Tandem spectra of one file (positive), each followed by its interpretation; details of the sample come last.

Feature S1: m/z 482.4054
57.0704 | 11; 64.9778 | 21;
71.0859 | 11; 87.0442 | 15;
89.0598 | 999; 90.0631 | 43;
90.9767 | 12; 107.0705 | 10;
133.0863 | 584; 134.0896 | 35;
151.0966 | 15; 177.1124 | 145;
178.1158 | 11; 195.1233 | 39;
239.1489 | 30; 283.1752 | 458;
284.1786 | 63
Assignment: Likely formula C25H52O7 ([M+NH4]+, ion C25H56NO7+). Class: Organooxygen compounds. Elutes at 6.3 min.
Annotated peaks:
- 283.1752 C12H27O7+
Candidates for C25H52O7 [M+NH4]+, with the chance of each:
- CCCCCCCCCCCCCOCCOCCOCCOCCOCCOCCO, p=0.27
- CCCCCCCCCCCC(C)OCCOCCOCCOCCOCCOCCO (in silico), p=0.08
- none of these, p=0.65

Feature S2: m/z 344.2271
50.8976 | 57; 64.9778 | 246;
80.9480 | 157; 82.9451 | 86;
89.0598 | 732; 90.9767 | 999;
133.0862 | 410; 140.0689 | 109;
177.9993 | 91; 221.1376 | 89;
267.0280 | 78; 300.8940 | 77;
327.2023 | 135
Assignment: Composition C14H34NO8+; not identified further. A better scan would help confirm this. Much of the strong signal is not assigned to this ion. Elutes at 6.3 min.

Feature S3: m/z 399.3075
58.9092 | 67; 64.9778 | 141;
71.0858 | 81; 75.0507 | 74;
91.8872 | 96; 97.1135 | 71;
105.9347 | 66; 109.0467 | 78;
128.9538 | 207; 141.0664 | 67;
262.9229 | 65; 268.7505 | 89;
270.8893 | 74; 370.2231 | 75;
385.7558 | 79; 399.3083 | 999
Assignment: Composition C21H44NaO5+; not identified further. Another ion of the same compound would help confirm this. Elutes at 6.3 min.

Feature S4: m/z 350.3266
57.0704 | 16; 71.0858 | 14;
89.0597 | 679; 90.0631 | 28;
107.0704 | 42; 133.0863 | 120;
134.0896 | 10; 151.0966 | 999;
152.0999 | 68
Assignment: Tentatively 2-[2-(2-tridecoxyethoxy)ethoxy]ethanol, CCCCCCCCCCCCCOCCOCCOCCO or a related isomer (C19H40O4, [M+NH4]+). Class: Organooxygen compounds. Elutes at 6.4 min.
Annotated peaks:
- 107.0704 C4H11O3+
- 151.0966 C6H15O4+
Candidates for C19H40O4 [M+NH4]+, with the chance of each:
- 2-[2-(2-tridecoxyethoxy)ethoxy]ethanol, CCCCCCCCCCCCCOCCOCCOCCO, p=0.50
- 2-[2-(2-tridecan-2-yloxyethoxy)ethoxy]ethanol, CCCCCCCCCCCC(C)OCCOCCOCCO, p=0.09
- none of these, p=0.41

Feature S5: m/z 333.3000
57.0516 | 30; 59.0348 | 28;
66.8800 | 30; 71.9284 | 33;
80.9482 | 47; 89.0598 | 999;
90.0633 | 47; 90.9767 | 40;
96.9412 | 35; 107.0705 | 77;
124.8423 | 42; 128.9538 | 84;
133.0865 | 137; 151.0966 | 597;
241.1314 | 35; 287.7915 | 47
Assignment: Tentatively 2-[2-(2-tridecoxyethoxy)ethoxy]ethanol, CCCCCCCCCCCCCOCCOCCOCCO or a related isomer (C19H40O4, [M+H]+). Class: Organooxygen compounds. Elutes at 6.4 min.
Annotated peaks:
- 107.0705 C4H11O3+
- 151.0966 C6H15O4+
Candidates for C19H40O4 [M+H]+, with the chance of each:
- 2-[2-(2-tridecoxyethoxy)ethoxy]ethanol, CCCCCCCCCCCCCOCCOCCOCCO, p=0.70
- none of these, p=0.30

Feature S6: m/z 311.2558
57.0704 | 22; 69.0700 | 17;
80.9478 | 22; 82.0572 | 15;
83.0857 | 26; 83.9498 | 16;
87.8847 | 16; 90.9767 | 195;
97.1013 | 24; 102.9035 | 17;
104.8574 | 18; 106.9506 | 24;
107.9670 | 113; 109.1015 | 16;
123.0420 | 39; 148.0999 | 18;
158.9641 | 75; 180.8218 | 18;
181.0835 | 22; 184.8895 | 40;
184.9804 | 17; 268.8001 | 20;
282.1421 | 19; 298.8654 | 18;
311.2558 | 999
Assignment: Composition C17H36NaO3+; not identified further. Another ion of the same compound would help confirm this. Elutes at 6.4 min.

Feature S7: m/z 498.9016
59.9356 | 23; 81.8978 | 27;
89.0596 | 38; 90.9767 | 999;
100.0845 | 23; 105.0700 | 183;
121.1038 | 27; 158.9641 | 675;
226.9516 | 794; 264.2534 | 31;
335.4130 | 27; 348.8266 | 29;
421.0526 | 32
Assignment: Likely salt cluster ion: C7H3O10F6Na6+. Elutes at 6.4 min.

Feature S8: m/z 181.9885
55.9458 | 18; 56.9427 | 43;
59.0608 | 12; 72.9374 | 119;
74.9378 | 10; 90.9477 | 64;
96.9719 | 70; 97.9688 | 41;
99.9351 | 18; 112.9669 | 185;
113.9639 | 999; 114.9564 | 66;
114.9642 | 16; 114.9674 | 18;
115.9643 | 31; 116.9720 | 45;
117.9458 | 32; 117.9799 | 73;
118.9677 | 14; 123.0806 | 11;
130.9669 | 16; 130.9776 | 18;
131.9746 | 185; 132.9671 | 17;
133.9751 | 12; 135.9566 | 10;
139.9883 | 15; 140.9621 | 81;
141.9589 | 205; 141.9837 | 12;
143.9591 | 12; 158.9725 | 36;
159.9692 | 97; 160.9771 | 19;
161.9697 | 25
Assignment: Likely inorganic or metal-containing ion. Elutes at 6.4 min.

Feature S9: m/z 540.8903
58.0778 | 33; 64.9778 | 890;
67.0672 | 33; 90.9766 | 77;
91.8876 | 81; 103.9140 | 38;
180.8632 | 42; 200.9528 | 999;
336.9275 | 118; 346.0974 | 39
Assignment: Likely inorganic or metal-containing ion. Elutes at 6.4 min.

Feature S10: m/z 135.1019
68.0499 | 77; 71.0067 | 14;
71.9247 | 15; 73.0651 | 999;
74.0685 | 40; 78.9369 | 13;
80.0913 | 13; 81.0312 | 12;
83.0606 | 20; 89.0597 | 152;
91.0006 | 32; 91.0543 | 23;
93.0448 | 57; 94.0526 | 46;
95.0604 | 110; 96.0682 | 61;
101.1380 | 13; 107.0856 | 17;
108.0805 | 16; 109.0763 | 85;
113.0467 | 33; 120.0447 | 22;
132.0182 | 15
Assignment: [M+H]+ of C6H14O3, probably 2-(2-Ethoxyethoxy)ethanol, CCOCCOCCO. Class: Organooxygen compounds. Elutes at 6.4 min.
Annotated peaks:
- 73.0651 C4H9O+ (piece *CCOCC)
- 89.0597 C4H9O2+ (loss of C2H6O)
Candidates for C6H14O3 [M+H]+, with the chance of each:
- 2-(2-Ethoxyethoxy)ethanol, CCOCCOCCO, p=0.74
- none of these, p=0.26

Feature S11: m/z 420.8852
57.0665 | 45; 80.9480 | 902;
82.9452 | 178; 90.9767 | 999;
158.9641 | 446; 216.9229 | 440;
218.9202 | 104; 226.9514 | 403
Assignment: Likely inorganic or metal-containing ion. Elutes at 6.4 min.

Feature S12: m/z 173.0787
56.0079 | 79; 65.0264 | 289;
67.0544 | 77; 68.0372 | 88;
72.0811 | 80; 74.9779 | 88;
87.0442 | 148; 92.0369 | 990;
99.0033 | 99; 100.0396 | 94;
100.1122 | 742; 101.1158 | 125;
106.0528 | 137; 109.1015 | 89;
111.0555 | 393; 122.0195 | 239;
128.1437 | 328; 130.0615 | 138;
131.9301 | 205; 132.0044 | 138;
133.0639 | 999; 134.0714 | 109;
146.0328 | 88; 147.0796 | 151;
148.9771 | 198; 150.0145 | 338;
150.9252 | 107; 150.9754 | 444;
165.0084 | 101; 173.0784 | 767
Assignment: Best ion formula, uncertain: C6H14NaO4+. Another ion of the same compound would help confirm this. Much of the strong signal is not assigned to this ion. Elutes at 6.5 min.

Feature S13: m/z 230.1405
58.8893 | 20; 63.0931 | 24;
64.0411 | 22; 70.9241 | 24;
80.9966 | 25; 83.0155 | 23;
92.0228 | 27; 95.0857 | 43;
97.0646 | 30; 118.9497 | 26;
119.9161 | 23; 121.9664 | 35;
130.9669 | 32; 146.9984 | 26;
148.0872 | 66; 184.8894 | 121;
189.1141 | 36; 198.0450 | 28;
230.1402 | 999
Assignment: Best ion formula, uncertain: C12H16N5+. A better scan would help confirm this. Elutes at 6.5 min.

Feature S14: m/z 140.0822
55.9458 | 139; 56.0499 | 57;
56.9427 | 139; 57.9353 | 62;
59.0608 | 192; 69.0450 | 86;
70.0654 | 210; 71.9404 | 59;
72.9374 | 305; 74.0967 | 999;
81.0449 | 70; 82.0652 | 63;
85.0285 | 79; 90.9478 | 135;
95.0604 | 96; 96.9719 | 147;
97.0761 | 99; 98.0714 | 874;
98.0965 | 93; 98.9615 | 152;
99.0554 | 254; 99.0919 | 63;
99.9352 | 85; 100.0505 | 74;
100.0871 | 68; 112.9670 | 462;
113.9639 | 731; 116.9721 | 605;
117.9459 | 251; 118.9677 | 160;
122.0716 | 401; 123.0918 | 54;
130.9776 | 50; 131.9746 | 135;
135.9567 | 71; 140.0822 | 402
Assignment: Best ion formula, uncertain: C6H10N3O+. A better scan would help confirm this. Elutes at 6.5 min.

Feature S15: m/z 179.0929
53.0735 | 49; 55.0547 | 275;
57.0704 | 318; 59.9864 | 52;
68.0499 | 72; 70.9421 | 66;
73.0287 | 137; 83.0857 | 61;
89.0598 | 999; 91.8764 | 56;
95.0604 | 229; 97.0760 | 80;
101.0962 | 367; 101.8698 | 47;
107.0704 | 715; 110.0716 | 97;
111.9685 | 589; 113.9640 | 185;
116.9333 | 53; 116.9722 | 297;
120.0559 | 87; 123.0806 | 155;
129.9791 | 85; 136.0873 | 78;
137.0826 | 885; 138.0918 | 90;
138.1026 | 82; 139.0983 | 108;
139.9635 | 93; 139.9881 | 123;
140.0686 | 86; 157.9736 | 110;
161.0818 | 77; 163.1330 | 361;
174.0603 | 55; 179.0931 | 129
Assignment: Best ion formula, uncertain: C8H11N4O+. A better scan would help confirm this. Elutes at 6.5 min.

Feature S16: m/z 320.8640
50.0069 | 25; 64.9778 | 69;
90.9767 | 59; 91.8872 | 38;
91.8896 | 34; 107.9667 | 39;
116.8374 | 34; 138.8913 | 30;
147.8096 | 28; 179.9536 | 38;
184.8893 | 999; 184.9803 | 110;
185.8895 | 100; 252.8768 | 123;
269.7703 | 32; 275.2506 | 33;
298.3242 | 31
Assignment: Likely inorganic or metal-containing ion. Elutes at 6.5 min.

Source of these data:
Instrument: Q Exactive
Study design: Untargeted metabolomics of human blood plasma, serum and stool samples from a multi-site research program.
Run type: blank
Study: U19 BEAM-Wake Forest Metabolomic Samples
Keywords: Serum, Plasma, Fecal
Repository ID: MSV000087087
